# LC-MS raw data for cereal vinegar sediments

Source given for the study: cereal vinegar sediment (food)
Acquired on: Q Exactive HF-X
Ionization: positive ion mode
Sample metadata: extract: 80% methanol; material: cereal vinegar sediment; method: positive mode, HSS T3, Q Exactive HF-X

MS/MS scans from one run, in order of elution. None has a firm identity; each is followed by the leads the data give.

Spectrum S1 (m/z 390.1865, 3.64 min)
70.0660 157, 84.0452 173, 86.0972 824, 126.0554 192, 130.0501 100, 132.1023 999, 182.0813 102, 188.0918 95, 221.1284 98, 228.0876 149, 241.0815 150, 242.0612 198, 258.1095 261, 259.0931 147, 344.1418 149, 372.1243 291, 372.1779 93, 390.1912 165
Tentative composition C16H28N3O8+. Confidence 0.56.
Annotated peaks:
390.1912: C16H28N3O8+ (precursor)
372.1779: C16H26N3O7+ (H2O lost)
259.0931: C10H15N2O6+ (C6H13NO2 lost)
258.1095: C10H16N3O5+ (C6H12O3 lost)
228.0876: C10H14NO5+ (C6H14N2O3 lost)
188.0918: C8H14NO4+
182.0813: C9H12NO3+
132.1023: C6H14NO2+
130.0501: C5H8NO3+
126.0554: C6H8NO2+
86.0972: C5H12N+
84.0452: C4H6NO+
70.0660: C4H8N+

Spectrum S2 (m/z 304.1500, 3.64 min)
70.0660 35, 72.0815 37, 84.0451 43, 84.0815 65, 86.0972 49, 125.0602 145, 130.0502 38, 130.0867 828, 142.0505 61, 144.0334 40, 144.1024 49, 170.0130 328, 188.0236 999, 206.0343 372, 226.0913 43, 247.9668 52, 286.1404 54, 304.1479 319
Tentative composition C12H22N3O6+. This spectrum alone may not be enough to confirm it. Much of the strong signal is not assigned to this ion.

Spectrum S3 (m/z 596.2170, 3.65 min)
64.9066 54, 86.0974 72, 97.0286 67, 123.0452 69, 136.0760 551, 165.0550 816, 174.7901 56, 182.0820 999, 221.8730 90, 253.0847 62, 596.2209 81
Fragments with one fitting formula: 136.0760 C8H10NO+, 97.0286 C5H5O2+. Possible markers: 136.0760 (tyrosine immonium). No confident formula. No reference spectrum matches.

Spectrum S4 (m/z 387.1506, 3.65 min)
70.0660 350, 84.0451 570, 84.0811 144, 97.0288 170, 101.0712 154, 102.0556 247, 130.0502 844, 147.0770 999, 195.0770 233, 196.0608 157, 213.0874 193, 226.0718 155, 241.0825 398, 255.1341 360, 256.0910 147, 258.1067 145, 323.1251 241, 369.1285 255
C15H23N4O8+; most likely C15H22N4O8 as [M+H]+. No structure assigned. Confidence 0.71.
Annotated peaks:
241.0825: C10H13N2O5+ (C5H10N2O3 lost)
226.0718: C10H12NO5+ (C5H11N3O3 lost)
213.0874: C9H13N2O4+ (C6H10N2O4 lost)
196.0608: C9H10NO4+ (C6H13N3O4 lost)
195.0770: C9H11N2O3+ (C6H12N2O5 lost)
147.0770: C5H11N2O3+
130.0502: C5H8NO3+
102.0556: C4H8NO2+
101.0712: C4H9N2O+
97.0288: C5H5O2+
84.0811: C5H10N+
84.0451: C4H6NO+
70.0660: C4H8N+

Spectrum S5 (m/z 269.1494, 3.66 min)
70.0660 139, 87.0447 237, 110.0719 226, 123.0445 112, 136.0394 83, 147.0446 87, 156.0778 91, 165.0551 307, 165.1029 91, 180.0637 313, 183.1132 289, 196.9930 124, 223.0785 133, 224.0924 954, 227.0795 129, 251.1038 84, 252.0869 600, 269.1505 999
Tentative composition C13H21N2O4+. Confidence 0.56.
Annotated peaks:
269.1505: C13H21N2O4+ (precursor)
224.0924: C11H14NO4+ (C2H7N lost)
183.1132: C9H15N2O2+ (C4H6O2 lost)
165.1029: C9H13N2O+ (C4H8O3 lost)
165.0551: C9H9O3+ (C4H12N2O lost)
147.0446: C9H7O2+ (C4H14N2O2 lost)
136.0394: C7H6NO2+ (C6H15NO2 lost)
123.0445: C7H7O2+ (C6H14N2O2 lost)
87.0447: C4H7O2+ (C9H14N2O2 lost)
70.0660: C4H8N+ (C9H13NO4 lost)

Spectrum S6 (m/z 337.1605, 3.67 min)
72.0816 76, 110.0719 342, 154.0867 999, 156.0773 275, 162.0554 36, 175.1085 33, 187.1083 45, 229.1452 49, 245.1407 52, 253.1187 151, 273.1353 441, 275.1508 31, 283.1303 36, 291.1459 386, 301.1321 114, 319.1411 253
C13H25N2O8+; most likely C13H24N2O8 as [M+H]+. No structure assigned.

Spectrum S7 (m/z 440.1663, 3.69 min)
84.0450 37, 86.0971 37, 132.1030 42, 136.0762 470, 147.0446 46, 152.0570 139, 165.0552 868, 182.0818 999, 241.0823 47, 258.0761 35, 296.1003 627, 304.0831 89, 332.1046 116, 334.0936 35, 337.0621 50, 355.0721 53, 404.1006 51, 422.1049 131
C19H26N3O9+; most likely C19H25N3O9 as [M+H]+. No structure assigned. Confidence 0.72.
Annotated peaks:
304.0831: C15H14NO6+ (C4H12N2O3 lost)
241.0823: C10H13N2O5+ (C9H13NO4 lost)
182.0818: C9H12NO3+
165.0552: C9H9O3+
152.0570: C4H10NO5+
147.0446: C9H7O2+
136.0762: C8H10NO+
132.1030: C6H14NO2+

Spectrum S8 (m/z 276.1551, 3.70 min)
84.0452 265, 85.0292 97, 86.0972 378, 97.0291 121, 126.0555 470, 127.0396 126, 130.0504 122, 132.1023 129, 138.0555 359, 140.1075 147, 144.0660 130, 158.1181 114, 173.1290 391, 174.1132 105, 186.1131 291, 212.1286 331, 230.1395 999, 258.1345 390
Formula candidates: C11H22N3O5+ (93% of fragment height). The first would be C11H21N3O5 as [M+H]+. If C11H22N3O5+: fragments: 186.1131 C9H16NO3+, 174.1132 C8H16NO3+, 173.1290 C8H17N2O2+, 158.1181 C8H16NO2+, 144.0660 C6H10NO3+, 140.1075 C8H14NO+, 138.0555 C7H8NO2+, 132.1023 C6H14NO2+, 130.0504 C5H8NO3+, 127.0396 C6H7O3+, 126.0555 C6H8NO2+, 97.0291 C5H5O2+, 86.0972 C5H12N+, 85.0292 C4H5O2+, 84.0452 C4H6NO+. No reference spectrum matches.

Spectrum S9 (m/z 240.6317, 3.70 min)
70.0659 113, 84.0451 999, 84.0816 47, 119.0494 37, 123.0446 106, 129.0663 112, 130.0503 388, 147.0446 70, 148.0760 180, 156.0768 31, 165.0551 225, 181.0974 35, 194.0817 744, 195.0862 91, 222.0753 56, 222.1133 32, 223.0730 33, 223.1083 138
No confident formula. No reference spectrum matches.

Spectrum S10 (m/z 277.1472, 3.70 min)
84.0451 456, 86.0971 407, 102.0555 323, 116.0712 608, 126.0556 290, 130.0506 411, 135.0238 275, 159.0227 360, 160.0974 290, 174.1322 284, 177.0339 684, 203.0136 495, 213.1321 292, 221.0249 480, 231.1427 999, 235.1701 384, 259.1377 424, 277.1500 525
Neutral losses: H2O to 259.1377, CH2O2 to 231.1427, CH2O2 + H2O to 213.1321. Fragments with one fitting formula: 86.0971 C5H12N+. Possible markers: 86.0971 (leucine or isoleucine immonium). No confident formula. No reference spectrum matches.

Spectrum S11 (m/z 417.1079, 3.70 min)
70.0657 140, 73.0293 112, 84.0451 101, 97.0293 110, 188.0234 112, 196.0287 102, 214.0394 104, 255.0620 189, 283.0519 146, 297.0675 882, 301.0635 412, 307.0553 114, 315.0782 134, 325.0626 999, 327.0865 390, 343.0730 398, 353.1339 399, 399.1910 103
Fragments with one fitting formula: 97.0293 C5H5O2+, 84.0451 C4H6NO+, 73.0293 C3H5O2+, 70.0657 C4H8N+. No confident formula. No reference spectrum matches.

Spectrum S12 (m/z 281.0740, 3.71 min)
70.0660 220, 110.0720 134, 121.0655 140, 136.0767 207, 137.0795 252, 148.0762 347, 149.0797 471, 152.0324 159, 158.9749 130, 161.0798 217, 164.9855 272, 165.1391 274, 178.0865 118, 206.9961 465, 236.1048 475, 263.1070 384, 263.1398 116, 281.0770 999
Ion formula C10H14N2NaO6+; adduct and structure open. Another ion of the same compound would help confirm this.

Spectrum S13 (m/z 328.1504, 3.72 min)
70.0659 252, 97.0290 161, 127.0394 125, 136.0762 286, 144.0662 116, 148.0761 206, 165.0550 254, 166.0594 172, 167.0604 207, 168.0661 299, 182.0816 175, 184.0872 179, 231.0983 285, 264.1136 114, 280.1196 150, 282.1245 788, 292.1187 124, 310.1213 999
Fragments with one fitting formula: 168.0661 C8H10NO3+, 144.0662 C6H10NO3+, 136.0762 C8H10NO+, 127.0394 C6H7O3+, 97.0290 C5H5O2+, 70.0659 C4H8N+. Possible markers: 136.0762 (tyrosine immonium), 70.0659 (proline immonium). No confident formula. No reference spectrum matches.

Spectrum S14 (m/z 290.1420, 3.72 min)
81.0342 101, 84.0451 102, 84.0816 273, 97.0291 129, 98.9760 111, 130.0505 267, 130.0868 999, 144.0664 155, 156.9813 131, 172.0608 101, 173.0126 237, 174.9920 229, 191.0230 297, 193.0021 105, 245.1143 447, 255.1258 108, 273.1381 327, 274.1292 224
Fragments with one fitting formula: 144.0664 C6H10NO3+, 130.0868 C6H12NO2+, 130.0505 C5H8NO3+, 97.0291 C5H5O2+, 84.0816 C5H10N+, 84.0451 C4H6NO+, 81.0342 C5H5O+. Possible markers: 84.0816 (lysine or pipecolate immonium). No confident formula. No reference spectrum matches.

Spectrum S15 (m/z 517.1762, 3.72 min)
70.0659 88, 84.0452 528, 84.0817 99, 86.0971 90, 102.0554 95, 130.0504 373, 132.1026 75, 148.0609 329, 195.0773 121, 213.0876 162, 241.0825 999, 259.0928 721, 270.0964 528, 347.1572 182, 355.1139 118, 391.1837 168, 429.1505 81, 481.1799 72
Tentative composition C20H29N4O12+. Confidence 0.80.
Annotated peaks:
259.0928: C10H15N2O6+
241.0825: C10H13N2O5+
213.0876: C9H13N2O4+
195.0773: C9H11N2O3+
148.0609: C5H10NO4+
132.1026: C6H14NO2+
130.0504: C5H8NO3+
102.0554: C4H8NO2+
86.0971: C5H12N+
84.0817: C5H10N+
84.0452: C4H6NO+
70.0659: C4H8N+

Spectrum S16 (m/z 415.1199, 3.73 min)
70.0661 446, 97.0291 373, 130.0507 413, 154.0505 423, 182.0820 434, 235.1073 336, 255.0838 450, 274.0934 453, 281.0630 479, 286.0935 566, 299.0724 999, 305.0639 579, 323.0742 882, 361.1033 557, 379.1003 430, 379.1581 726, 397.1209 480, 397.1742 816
Neutral losses: 2 H2O to 379.1003. Fragments with one fitting formula: 154.0505 C7H8NO3+, 130.0507 C5H8NO3+, 97.0291 C5H5O2+. No confident formula. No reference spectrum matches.

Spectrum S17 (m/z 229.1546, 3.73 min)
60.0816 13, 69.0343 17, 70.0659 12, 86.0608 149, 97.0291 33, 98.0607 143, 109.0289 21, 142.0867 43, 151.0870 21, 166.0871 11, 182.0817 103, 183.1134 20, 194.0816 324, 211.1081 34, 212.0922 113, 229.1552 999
Tentative composition C11H21N2O3+. This spectrum alone may not be enough to confirm it.

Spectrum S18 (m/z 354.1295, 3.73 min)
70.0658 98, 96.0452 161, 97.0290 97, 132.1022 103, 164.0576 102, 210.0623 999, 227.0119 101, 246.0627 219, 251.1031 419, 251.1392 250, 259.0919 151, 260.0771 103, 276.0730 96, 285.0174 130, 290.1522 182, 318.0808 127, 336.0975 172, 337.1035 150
Neutral losses: NH3 to 337.1035. Formula candidates: C15H20N3O7+ (69% of fragment height). The first would be C15H19N3O7 as [M+H]+. If C15H20N3O7+: fragment formulas: 337.1035 C15H17N2O7+, 260.0771 C10H14NO7+, 251.1031 C12H15N2O4+, 246.0627 C9H12NO7+, 210.0623 C6H12NO7+, 132.1022 C6H14NO2+, 97.0290 C5H5O2+, 96.0452 C5H6NO+, 70.0658 C4H8N+. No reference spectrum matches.

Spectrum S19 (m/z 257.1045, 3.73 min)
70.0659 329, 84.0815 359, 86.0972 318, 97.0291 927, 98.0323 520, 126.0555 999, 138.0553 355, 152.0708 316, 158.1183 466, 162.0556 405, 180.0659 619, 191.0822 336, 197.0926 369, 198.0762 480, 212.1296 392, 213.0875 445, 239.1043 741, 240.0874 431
Fragments with one fitting formula: 152.0708 C8H10NO2+, 138.0553 C7H8NO2+, 126.0555 C6H8NO2+, 97.0291 C5H5O2+, 86.0972 C5H12N+, 84.0815 C5H10N+, 70.0659 C4H8N+. Possible markers: 86.0972 (leucine or isoleucine immonium), 84.0815 (lysine or pipecolate immonium), 70.0659 (proline immonium). No confident formula. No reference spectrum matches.

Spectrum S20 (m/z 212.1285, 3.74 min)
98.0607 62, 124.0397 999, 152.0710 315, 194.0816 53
Formula candidates: C11H18NO3+ (86% of fragment height). The first would be C11H17NO3 as [M+H]+. If C11H18NO3+: fragments: 152.0710 C8H10NO2+, 124.0397 C6H6NO2+, 98.0607 C5H8NO+. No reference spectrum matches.

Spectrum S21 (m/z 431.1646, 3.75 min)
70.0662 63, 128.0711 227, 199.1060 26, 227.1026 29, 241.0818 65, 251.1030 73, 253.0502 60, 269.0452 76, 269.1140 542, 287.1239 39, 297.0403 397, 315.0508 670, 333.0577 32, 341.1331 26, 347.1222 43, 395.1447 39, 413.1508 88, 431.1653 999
Neutral losses: C6H10O5 to 269.1140, C6H12O6 to 251.1030. Fragments with one fitting formula: 128.0711 C6H10NO2+. No confident formula. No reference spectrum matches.

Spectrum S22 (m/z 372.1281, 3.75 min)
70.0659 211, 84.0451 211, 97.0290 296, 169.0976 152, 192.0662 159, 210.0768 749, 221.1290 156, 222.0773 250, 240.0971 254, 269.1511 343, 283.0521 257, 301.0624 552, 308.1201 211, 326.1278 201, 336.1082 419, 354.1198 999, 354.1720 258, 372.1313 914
Neutral losses: H2O to 354.1198, 2 H2O to 336.1082, C6H10O5 to 210.0768, C6H12O6 to 192.0662. Fragments with one fitting formula: 169.0976 C8H13N2O2+, 97.0290 C5H5O2+, 84.0451 C4H6NO+, 70.0659 C4H8N+. Possible markers: 84.0451 (glutamate or glutamine fragment), 70.0659 (proline immonium). No confident formula. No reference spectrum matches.

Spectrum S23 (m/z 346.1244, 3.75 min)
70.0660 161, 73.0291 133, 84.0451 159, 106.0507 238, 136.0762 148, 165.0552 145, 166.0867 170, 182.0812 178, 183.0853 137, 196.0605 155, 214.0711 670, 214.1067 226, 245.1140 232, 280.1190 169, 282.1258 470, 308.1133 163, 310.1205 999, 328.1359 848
Fragments with one fitting formula: 136.0762 C8H10NO+, 106.0507 C3H8NO3+, 84.0451 C4H6NO+, 73.0291 C3H5O2+, 70.0660 C4H8N+. Possible markers: 84.0451 (glutamate or glutamine fragment), 70.0660 (proline immonium). No confident formula. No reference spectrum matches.

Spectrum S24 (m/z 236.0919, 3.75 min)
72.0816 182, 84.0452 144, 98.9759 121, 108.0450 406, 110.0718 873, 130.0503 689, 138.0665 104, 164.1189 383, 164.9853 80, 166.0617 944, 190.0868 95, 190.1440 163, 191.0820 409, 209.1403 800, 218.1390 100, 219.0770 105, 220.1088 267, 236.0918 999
Tentative composition C12H14NO4+. This scan alone may not settle the call.

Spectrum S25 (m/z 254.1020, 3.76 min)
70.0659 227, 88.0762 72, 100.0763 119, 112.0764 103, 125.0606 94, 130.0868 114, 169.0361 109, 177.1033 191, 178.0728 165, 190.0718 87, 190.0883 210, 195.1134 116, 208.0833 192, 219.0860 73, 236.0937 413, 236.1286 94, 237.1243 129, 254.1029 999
Tentative composition C12H16NO5+. Confidence 0.82.
Annotated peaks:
254.1029: C12H16NO5+ (precursor)
236.0937: C12H14NO4+ (H2O lost)
190.0718: C7H12NO5+ (C5H4 lost)
178.0728: C6H12NO5+ (C6H4 lost)
130.0868: C6H12NO2+ (C6H4O3 lost)
125.0606: C7H9O2+ (C5H7NO3 lost)
112.0764: C6H10NO+ (C6H6O4 lost)
100.0763: C5H10NO+ (C7H6O4 lost)
88.0762: C4H10NO+ (C8H6O4 lost)
70.0659: C4H8N+ (C8H8O5 lost)
